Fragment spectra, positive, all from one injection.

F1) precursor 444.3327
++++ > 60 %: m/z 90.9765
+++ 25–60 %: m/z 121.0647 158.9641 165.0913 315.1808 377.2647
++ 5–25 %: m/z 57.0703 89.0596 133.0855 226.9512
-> Composition C24H46NO6+; not identified further. Much of the strong signal is not assigned to this ion. Elutes at 7.3 min.

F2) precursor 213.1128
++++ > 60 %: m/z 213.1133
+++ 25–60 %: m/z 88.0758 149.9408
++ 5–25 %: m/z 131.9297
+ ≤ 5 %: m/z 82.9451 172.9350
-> Likely inorganic or metal-containing ion. (p = 0.80). Elutes at 7.3 min.

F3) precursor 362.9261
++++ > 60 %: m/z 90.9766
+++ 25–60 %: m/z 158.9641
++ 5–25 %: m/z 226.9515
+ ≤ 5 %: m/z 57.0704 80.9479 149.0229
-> Reads as salt cluster ion (C5H5O10Na6+). (p = 0.94). Elutes at 7.3 min.

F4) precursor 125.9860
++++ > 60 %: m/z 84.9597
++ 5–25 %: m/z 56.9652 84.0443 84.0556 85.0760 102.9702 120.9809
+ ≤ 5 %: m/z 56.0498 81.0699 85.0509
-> Reads as calcium adduct ion (CaC3H4NO2+). (p = 0.65). Elutes at 7.3 min.

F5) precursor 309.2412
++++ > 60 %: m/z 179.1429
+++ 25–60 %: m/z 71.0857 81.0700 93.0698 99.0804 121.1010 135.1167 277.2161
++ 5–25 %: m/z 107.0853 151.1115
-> A weak lead: FA 18:3;O methyl ester, C19H32O3, [M+H]+. (p = 0.65). Elutes at 7.4 min.
Peaks: m/z 277.2161 C18H29O2+; m/z 179.1429 C12H19O+; m/z 151.1115 C10H15O+; m/z 135.1167 C10H15+; m/z 121.1010 C9H13+; m/z 107.0853 C8H11+; m/z 99.0804 C6H11O+; m/z 93.0698 C7H9+; m/z 81.0700 C6H9+; m/z 71.0857 C5H11+

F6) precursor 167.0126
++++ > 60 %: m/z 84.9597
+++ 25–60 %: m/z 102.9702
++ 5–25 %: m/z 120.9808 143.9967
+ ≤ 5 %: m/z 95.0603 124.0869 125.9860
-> Likely inorganic or metal-containing ion. (p = 0.80). Elutes at 7.4 min.

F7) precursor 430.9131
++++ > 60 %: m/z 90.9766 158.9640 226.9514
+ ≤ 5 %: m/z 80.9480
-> Reads as salt cluster ion (C6H6O12Na7+). (p = 0.84). Elutes at 7.4 min.

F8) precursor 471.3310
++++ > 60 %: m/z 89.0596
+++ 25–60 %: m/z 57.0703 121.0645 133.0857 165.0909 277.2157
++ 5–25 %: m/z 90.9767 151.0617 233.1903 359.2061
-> [M+H]+ of C26H46O7; best candidate, uncertain: CC(C)(C)CC(C)(C)c1ccc(OCCOCCOCCOCCOCCOCCO)cc1. Likely class: Benzene and substituted derivatives. (p = 0.67). Elutes at 7.4 min.
Candidates for C26H46O7 [M+H]+, with the chance of each: CC(C)(C)CC(C)(C)c1ccc(OCCOCCOCCOCCOCCOCCO)cc1, p=0.67; something else, p=0.33
Peaks: m/z 359.2061 C18H31O7+; m/z 277.2157 C18H29O2+; m/z 233.1903 C16H25O+; m/z 165.0909 C10H13O2+; m/z 121.0645 C8H9O+; m/z 57.0703 C4H9+

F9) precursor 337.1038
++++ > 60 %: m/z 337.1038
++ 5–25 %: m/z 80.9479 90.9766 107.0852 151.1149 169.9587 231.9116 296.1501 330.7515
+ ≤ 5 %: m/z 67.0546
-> Best ion formula, uncertain: C18H18NaO5+. This scan alone may not settle the call. Elutes at 7.4 min.

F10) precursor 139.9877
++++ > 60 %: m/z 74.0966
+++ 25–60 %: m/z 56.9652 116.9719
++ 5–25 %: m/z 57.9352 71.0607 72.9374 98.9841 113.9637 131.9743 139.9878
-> Likely inorganic or metal-containing ion. (p = 0.80). Elutes at 7.4 min.

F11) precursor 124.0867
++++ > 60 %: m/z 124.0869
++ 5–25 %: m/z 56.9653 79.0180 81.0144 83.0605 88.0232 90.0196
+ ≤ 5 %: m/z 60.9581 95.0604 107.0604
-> Best ion formula, uncertain: C6H10N3+. Elutes at 7.4 min.

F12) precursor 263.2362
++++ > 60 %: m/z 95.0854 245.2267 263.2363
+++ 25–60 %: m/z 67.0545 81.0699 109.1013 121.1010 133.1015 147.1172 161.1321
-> Composition C18H31O+; not identified further. Likely class: Fatty Acyls. (p = 1.00). Elutes at 7.4 min.
Peaks: m/z 263.2363 precursor; m/z 245.2267 C18H29+; m/z 161.1321 C12H17+; m/z 147.1172 C11H15+; m/z 133.1015 C10H13+; m/z 121.1010 C9H13+; m/z 109.1013 C8H13+; m/z 95.0854 C7H11+; m/z 81.0699 C6H9+; m/z 67.0545 C5H7+

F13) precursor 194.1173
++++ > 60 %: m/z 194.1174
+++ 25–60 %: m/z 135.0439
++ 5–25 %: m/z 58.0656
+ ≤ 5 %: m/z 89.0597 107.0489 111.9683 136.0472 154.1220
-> [M]+ of C11H16NO2; best candidate, uncertain: (4-carboxyphenyl)methyl-trimethylazanium, C[N+](C)(C)Cc1ccc(C(=O)O)cc1. (p = 0.58). Elutes at 7.4 min.
Candidates for C11H16NO2 [M]+, with the chance of each: (4-carboxyphenyl)methyl-trimethylazanium, C[N+](C)(C)Cc1ccc(C(=O)O)cc1, p=0.58; (3-carboxyphenyl)methyl-trimethylazanium, C[N+](C)(C)Cc1cccc(C(=O)O)c1, p=0.06; something else, p=0.36
Peaks: m/z 194.1174 precursor; m/z 135.0439 C8H7O2+; m/z 107.0489 C7H7O+; m/z 58.0656 C3H8N+

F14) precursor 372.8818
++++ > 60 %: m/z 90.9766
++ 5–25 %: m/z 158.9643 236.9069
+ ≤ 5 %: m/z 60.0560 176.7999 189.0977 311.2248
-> Likely inorganic or metal-containing ion. (p = 0.80). Elutes at 7.5 min.

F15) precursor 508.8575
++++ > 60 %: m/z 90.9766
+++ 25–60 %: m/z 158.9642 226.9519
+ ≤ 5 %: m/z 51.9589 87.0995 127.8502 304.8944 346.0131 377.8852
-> Likely inorganic or metal-containing ion. (p = 0.80). Elutes at 7.5 min.

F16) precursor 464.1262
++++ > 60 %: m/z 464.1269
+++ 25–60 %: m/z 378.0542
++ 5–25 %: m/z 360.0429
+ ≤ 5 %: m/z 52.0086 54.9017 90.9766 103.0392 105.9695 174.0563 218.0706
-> Tentatively COc1cc2c(cc1Cc1ccc(O)c(Cl)c1F)c(=O)c(C(=O)O)cn2C(CO)C(C)C or a related isomer (C23H23ClFNO6, [M+H]+). Likely class: Quinolines and derivatives. (p = 0.51). Elutes at 7.5 min.
Candidates for C23H23ClFNO6 [M+H]+, with the chance of each: COc1cc2c(cc1Cc1ccc(O)c(Cl)c1F)c(=O)c(C(=O)O)cn2C(CO)C(C)C, p=0.12; COc1cc2c(cc1Cc1cc(O)cc(Cl)c1F)c(=O)c(C(=O)O)cn2C(CO)C(C)C, p=0.04; COc1cc2c(cc1C(O)c1cccc(Cl)c1F)c(=O)c(C(=O)O)cn2C(CO)C(C)C, p=0.04; COc1cc(Cc2cccc(Cl)c2F)c2c(c1)N(C(CO)C(C)C)C(=O)C(C(=O)O)C2=O, p=0.03; something else, p=0.77
Peaks: m/z 464.1269 precursor; m/z 378.0542 C18H14ClFNO5+; m/z 360.0429 C18H12ClFNO4+; m/z 174.0563 C7H9FNO3+; m/z 105.9695 C2HClNO2+; m/z 103.0392 C4H7O3+

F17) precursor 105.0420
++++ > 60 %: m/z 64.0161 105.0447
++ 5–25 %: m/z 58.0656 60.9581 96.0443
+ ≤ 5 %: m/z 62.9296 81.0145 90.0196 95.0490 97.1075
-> No confident match or formula. Elutes at 7.5 min.

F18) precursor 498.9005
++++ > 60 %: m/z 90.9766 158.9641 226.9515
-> Reads as salt cluster ion (C7H3O10F6Na6+). (p = 0.96). Elutes at 7.6 min.

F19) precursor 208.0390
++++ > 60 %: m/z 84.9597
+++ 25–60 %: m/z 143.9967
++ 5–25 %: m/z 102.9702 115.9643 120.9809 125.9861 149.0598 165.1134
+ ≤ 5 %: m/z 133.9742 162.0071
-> Reads as calcium adduct ion (CaC7H10N3O2+). (p = 0.80). Elutes at 7.6 min.

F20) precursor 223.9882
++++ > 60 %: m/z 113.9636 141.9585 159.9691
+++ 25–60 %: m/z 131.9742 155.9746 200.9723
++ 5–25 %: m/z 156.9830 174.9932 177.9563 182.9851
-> Likely inorganic or metal-containing ion. (p = 0.80). Elutes at 7.6 min.

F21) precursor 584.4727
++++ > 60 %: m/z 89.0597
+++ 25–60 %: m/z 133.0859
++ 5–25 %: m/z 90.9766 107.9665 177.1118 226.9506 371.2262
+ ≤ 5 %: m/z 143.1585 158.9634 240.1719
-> Tentatively CCCCCCCCCCCCCCOCCOCCOCCOCCOCCOCCOCCOCCO or a related isomer (C30H62O9, [M+NH4]+). Likely class: Organooxygen compounds. (p = 0.59). Elutes at 7.6 min.
Candidates for C30H62O9 [M+NH4]+, with the chance of each: CCCCCCCCCCCCCCOCCOCCOCCOCCOCCOCCOCCOCCO, p=0.59; something else, p=0.41
Peaks: m/z 371.2262 C16H35O9+; m/z 177.1118 C8H17O4+; m/z 133.0859 C6H13O3+; m/z 89.0597 C4H9O2+

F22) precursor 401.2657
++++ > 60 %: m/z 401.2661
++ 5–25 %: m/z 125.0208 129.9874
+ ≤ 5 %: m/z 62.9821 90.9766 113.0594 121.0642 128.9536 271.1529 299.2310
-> Best ion formula, uncertain: C23H38NaO4+. Elutes at 7.6 min.

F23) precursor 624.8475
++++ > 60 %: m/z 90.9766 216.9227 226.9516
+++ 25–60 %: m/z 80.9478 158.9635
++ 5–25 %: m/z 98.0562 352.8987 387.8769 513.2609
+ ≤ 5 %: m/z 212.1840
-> Likely inorganic or metal-containing ion. (p = 0.80). Elutes at 7.6 min.

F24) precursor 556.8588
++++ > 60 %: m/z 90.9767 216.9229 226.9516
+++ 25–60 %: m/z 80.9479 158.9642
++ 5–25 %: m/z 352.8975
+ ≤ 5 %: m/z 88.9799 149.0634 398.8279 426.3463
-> Likely inorganic or metal-containing ion. (p = 0.80). Elutes at 7.6 min.

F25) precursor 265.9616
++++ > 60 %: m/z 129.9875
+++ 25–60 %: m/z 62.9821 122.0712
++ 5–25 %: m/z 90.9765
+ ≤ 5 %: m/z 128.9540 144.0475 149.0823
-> Likely inorganic or metal-containing ion. (p = 0.80). Elutes at 7.7 min.

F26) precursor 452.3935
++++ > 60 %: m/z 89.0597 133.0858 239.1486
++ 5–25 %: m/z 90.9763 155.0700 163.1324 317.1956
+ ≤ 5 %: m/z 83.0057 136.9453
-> Tentatively CCCCCCCCCCCCCCOCCOCCOCCOCCOCCO or a related isomer (C24H50O6, [M+NH4]+). Likely class: Organooxygen compounds. (p = 0.59). Elutes at 7.7 min.
Candidates for C24H50O6 [M+NH4]+, with the chance of each: CCCCCCCCCCCCCCOCCOCCOCCOCCOCCO, p=0.59; something else, p=0.41
Peaks: m/z 239.1486 C10H23O6+; m/z 163.1324 C8H19O3+; m/z 155.0700 C8H11O3+

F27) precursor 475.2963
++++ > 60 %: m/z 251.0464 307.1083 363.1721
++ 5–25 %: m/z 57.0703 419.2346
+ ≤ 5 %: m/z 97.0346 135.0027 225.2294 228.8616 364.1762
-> [M+H]+ of C28H43O4P; best candidate, uncertain: bis(2,4-ditert-butylphenyl) hydrogen phosphate, CC(C)(C)c1ccc(OP(=O)(O)Oc2ccc(C(C)(C)C)cc2C(C)(C)C)c(C(C)(C)C)c1. Likely class: Organic phosphoric acids and derivatives. (p = 0.59). Elutes at 7.7 min.
Candidates for C28H43O4P [M+H]+, with the chance of each: bis(2,4-ditert-butylphenyl) hydrogen phosphate, CC(C)(C)c1ccc(OP(=O)(O)Oc2ccc(C(C)(C)C)cc2C(C)(C)C)c(C(C)(C)C)c1, p=0.59; something else, p=0.41
Peaks: m/z 419.2346 C24H36O4P+; m/z 363.1721 C20H28O4P+; m/z 307.1083 C16H20O4P+; m/z 251.0464 C12H12O4P+; m/z 57.0703 C4H9+

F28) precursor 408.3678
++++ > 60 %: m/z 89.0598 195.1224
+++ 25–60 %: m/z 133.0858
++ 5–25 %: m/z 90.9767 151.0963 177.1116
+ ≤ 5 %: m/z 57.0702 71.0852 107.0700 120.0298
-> Tentatively 2-[2-[2-(2-tetradecoxyethoxy)ethoxy]ethoxy]ethanol, CCCCCCCCCCCCCCOCCOCCOCCOCCO or a related isomer (C22H46O5, [M+NH4]+). Likely class: Organooxygen compounds. (p = 0.63). Elutes at 7.7 min.
Candidates for C22H46O5 [M+NH4]+, with the chance of each: 2-[2-[2-(2-tetradecoxyethoxy)ethoxy]ethoxy]ethanol, CCCCCCCCCCCCCCOCCOCCOCCOCCO, p=0.63; something else, p=0.37
Peaks: m/z 195.1224 C8H19O5+; m/z 151.0963 C6H15O4+; m/z 107.0700 C4H11O3+; m/z 71.0852 C5H11+; m/z 57.0702 C4H9+

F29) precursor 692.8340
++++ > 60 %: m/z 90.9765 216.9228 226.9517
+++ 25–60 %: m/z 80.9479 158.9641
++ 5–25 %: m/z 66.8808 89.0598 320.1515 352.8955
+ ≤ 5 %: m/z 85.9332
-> Likely inorganic or metal-containing ion. (p = 0.80). Elutes at 7.7 min.

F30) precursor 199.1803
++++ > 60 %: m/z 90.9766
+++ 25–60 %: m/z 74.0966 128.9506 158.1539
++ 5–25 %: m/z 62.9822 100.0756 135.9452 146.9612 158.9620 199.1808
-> Best ion formula, uncertain: C11H23N2O+. Much of the strong signal is not assigned to this ion. Elutes at 7.7 min.

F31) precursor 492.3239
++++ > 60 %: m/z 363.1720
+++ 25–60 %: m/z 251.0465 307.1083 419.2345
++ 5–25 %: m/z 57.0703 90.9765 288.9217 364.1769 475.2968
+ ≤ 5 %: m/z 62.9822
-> [M+NH4]+ of C28H43O4P; best candidate, uncertain: bis(2,4-ditert-butylphenyl) hydrogen phosphate, CC(C)(C)c1ccc(OP(=O)(O)Oc2ccc(C(C)(C)C)cc2C(C)(C)C)c(C(C)(C)C)c1. Likely class: Organic phosphoric acids and derivatives. (p = 0.64). Elutes at 7.7 min.
Candidates for C28H43O4P [M+NH4]+, with the chance of each: bis(2,4-ditert-butylphenyl) hydrogen phosphate, CC(C)(C)c1ccc(OP(=O)(O)Oc2ccc(C(C)(C)C)cc2C(C)(C)C)c(C(C)(C)C)c1, p=0.64; bis(2,6-ditert-butylphenyl) hydrogen phosphate, CC(C)(C)c1cccc(C(C)(C)C)c1OP(=O)(O)Oc1c(C(C)(C)C)cccc1C(C)(C)C, p=0.04; bis(3,5-ditert-butylphenyl) hydrogen phosphate, CC(C)(C)c1cc(OP(=O)(O)Oc2cc(C(C)(C)C)cc(C(C)(C)C)c2)cc(C(C)(C)C)c1, p=0.03; something else, p=0.29
Peaks: m/z 475.2968 C28H44O4P+; m/z 419.2345 C24H36O4P+; m/z 363.1720 C20H28O4P+; m/z 307.1083 C16H20O4P+; m/z 251.0465 C12H12O4P+; m/z 57.0703 C4H9+

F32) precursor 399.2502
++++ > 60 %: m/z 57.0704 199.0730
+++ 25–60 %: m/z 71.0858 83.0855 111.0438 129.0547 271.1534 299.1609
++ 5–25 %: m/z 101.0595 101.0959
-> [M+H]+ of C18H39O7P; probably Tri(butoxyethyl)phosphate, CCCCOCCOP(=O)(OCCOCCCC)OCCOCCCC or a near isomer. This scan alone may not settle the call. (p = 0.81). Elutes at 7.7 min.
Peaks: m/z 299.1609 C12H28O6P+; m/z 199.0730 C6H16O5P+; m/z 129.0547 C6H9O3+; m/z 111.0438 C6H7O2+; m/z 101.0959 C6H13O+; m/z 101.0595 C5H9O2+; m/z 83.0855 C6H11+; m/z 71.0858 C5H11+; m/z 57.0704 C4H9+

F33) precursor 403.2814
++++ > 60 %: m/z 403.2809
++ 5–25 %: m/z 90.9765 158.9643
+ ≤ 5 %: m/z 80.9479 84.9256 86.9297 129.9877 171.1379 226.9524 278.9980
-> Composition C23H40NaO4+; not identified further. This ion alone may not settle the call. Elutes at 7.8 min.

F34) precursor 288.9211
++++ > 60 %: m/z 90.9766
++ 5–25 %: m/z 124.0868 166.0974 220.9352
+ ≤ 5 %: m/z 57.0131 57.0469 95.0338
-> Likely inorganic or metal-containing ion. (p = 0.80). Elutes at 7.8 min.

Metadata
Organism or sample type: Homo sapiens
Mass spectrometer: Q Exactive
Treatment: stored dry (no buffer)
Method: C18 RP UHPLC positive, Q Exactive
Material: stool
Data set: Neurogerm Core buffer-stored samples.
Tags: GNPS, Metabolomics, Stool, Feces, Buffered, Optimization
